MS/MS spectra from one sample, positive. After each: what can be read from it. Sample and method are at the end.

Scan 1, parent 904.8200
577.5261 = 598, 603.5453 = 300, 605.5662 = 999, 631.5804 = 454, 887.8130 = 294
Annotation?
Ion formula probably C57H108NO6+. What was isolated is the M+2 isotope of that ion. Observed at 70.0 min.

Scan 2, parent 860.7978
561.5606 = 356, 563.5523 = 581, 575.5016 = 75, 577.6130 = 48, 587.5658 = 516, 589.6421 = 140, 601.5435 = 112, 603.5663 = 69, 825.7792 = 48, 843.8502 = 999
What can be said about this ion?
The ion is C55H106NO5+. This scan alone may not settle the call. Observed at 70.1 min.

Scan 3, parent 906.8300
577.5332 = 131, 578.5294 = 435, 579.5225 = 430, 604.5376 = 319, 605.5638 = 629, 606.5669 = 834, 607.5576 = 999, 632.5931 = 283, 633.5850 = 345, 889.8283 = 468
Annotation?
Ion formula probably C57H110NO6+. What was isolated is the M+2 isotope of that ion. Observed at 70.1 min.

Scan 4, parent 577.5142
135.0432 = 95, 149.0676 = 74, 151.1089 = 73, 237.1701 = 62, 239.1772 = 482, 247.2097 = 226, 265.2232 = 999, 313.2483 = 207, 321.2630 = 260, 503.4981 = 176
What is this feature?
Ion formula probably C37H69O4+. This scan alone may not settle the call. Observed at 70.2 min.

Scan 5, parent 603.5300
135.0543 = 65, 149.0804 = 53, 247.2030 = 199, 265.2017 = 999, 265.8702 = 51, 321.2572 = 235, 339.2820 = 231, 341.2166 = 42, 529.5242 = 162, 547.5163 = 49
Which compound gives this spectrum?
Ion formula probably C39H71O4+. Observed at 70.2 min.

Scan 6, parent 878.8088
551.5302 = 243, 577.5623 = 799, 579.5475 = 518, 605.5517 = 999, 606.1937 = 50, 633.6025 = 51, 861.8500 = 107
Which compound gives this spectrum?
Ion formula probably C55H108NO6+. This scan alone may not settle the call. Observed at 70.3 min.

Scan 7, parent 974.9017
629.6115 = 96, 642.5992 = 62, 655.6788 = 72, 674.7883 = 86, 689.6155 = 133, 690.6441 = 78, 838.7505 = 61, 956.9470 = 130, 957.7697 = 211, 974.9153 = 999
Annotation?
Ion formula probably C62H120NO6+. Observed at 70.3 min.

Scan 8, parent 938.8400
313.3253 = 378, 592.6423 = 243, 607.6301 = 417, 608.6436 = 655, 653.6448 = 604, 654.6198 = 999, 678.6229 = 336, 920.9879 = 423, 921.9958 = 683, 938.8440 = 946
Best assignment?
Ion formula probably C61H110NO5+. What was isolated is the M+2 isotope of that ion. Observed at 70.4 min.

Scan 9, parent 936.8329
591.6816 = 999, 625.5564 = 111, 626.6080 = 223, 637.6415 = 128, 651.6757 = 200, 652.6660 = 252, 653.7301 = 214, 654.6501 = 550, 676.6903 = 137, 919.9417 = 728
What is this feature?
Ion formula probably C61H110NO5+. This scan alone may not settle the call. Observed at 70.4 min.

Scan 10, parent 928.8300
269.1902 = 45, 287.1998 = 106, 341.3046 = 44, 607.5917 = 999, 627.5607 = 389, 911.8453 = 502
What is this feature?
Ion formula probably C59H110NO6+. Observed at 70.4 min.

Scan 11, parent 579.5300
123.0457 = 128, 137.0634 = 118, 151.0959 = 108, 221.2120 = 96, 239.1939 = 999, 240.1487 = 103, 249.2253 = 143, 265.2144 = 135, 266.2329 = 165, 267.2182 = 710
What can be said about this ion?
The ion is C37H71O4+. This scan alone may not settle the call. Observed at 70.6 min.

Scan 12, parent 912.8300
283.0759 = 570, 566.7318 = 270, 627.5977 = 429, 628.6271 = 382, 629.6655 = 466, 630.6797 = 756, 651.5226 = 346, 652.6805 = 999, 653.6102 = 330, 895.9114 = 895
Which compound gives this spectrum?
Ion formula probably C59H110NO5+. This scan alone may not settle the call. Observed at 70.6 min.

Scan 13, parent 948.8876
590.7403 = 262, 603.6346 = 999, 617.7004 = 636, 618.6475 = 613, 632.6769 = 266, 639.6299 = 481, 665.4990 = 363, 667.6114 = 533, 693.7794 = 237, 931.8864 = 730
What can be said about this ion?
The ion is C60H118NO6+. Observed at 70.6 min.

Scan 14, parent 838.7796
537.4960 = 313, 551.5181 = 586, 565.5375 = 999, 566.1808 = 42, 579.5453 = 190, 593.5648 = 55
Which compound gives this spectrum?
Ion formula probably C52H104NO6+. This scan alone may not settle the call. Observed at 70.7 min.

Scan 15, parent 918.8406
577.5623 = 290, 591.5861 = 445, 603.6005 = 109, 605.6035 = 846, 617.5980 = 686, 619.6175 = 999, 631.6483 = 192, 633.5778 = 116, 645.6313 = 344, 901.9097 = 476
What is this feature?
Ion formula probably C58H112NO6+. This scan alone may not settle the call. Observed at 70.8 min.

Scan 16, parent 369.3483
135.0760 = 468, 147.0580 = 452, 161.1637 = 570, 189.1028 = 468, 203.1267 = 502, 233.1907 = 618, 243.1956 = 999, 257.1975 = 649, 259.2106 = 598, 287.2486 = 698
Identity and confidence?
The ion is C27H45+. This scan alone may not settle the call. Some main peaks are unassigned, so the spectrum may be mixed. Observed at 70.8 min.

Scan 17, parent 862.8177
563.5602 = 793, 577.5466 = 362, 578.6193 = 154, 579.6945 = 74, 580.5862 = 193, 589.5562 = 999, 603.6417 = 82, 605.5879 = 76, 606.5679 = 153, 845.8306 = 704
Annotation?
The ion is C55H108NO5+. This scan alone may not settle the call. Observed at 70.9 min.

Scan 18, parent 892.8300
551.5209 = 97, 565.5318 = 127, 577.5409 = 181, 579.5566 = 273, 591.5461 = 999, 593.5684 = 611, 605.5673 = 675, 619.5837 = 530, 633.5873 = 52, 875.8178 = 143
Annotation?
Ion formula probably C56H110NO6+. Observed at 71.0 min.

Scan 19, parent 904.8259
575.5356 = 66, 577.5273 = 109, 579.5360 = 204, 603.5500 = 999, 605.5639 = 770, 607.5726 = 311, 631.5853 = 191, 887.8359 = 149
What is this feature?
Ion formula probably C57H110NO6+. Observed at 71.0 min.

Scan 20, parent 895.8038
313.2241 = 143, 565.5856 = 999 (C38H77O2+), 593.5869 = 47, 611.5657 = 266, 625.5471 = 81, 627.5563 = 89, 639.5980 = 246, 653.5972 = 115, 655.5990 = 98 (C44H79O3+), 877.8387 = 66
What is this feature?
Likely formula C59H106O5 ([M+H]+, ion C59H107O5+). Class: Glycerolipids. This scan alone may not settle the call. Observed at 71.1 min.

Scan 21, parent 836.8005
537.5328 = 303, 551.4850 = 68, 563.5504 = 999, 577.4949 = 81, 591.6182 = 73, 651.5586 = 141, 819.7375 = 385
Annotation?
Ion formula probably C53H106NO5+. Observed at 71.1 min.

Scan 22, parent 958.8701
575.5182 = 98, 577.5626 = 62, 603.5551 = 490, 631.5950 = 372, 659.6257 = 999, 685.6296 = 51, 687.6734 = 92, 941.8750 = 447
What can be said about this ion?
The ion is C61H116NO6+. This scan alone may not settle the call. Observed at 71.2 min.

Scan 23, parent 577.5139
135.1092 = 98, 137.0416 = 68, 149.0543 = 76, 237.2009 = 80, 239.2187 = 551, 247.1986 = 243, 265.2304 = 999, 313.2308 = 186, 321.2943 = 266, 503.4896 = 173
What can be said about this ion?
The ion is C37H69O4+. This scan alone may not settle the call. Observed at 71.3 min.

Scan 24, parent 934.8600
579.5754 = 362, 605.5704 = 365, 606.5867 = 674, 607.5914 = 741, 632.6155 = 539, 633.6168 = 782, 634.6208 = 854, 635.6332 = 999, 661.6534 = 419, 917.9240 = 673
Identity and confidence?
Ion formula probably C59H114NO6+. What was isolated is the M+2 isotope of that ion. Observed at 71.4 min.

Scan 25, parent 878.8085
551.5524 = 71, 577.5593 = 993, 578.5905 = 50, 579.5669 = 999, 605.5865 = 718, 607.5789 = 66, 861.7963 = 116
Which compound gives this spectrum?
The ion is C55H108NO6+. This scan alone may not settle the call. Observed at 71.4 min.

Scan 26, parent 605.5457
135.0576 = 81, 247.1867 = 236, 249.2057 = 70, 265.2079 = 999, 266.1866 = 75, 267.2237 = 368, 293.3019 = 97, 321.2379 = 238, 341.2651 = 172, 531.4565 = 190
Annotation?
Ion formula probably C39H73O4+. This scan alone may not settle the call. Observed at 71.4 min.

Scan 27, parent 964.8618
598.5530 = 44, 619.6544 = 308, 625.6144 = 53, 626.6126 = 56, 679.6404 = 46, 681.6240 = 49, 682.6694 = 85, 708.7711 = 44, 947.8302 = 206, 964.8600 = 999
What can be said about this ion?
Ion formula probably C63H114NO5+. This ion alone may not settle the call. Observed at 71.5 min.

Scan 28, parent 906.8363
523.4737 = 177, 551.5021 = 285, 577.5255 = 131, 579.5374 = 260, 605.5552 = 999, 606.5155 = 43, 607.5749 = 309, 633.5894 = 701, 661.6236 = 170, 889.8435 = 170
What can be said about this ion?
Ion formula probably C57H112NO6+. This scan alone may not settle the call. Observed at 71.5 min.

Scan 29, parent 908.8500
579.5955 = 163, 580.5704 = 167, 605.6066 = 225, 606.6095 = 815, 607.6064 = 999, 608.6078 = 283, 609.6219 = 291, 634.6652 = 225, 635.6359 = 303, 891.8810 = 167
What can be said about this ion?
Ion formula probably C57H112NO6+. What was isolated is the M+2 isotope of that ion. Observed at 71.7 min.

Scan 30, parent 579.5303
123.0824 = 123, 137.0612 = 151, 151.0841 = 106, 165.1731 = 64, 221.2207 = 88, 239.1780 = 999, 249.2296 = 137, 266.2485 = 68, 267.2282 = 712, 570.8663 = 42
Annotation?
The ion is C37H71O4+. This scan alone may not settle the call. Observed at 71.7 min.

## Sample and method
Organism or sample type: Homo sapiens
Instrument: LTQ Orbitrap Velos
Preparation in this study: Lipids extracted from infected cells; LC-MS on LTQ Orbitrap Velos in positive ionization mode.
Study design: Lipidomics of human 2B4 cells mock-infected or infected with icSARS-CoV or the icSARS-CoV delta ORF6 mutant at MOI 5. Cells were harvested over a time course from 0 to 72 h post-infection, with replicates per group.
Time: 0 h post-infection
Treatment: mock infection
Strain: 2B4
Material: cells
Dose: MOI 5
Method: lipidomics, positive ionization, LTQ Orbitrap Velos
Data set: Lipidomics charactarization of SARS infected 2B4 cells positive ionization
Tags: proteomics
